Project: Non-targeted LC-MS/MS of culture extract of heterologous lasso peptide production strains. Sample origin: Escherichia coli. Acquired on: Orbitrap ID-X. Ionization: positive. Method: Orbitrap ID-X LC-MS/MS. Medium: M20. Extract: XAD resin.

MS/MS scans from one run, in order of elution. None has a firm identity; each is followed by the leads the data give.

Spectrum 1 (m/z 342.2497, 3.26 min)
strong (>30%): 89.060 [C4H9O2+] 70.065
medium (5-30%): 133.086 129.102 120.081 98.060 86.096 84.081 72.081 71.068
Interpretation: Tentative composition C15H36NO7+. A better scan would help confirm this. (p = 0.77)

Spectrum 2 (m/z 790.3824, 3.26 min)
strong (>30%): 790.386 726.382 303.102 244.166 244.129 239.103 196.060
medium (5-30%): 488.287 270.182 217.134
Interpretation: Not annotated.

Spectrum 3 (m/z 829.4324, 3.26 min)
strong (>30%): 829.428 [C36H61N8O14+ precursor] 496.277 468.282 397.209 383.194 284.125
medium (5-30%): 595.346 369.214 355.198 155.081 [C7H11N2O2+]
Interpretation: Tentative composition C36H61N8O14+. (p = 0.64)
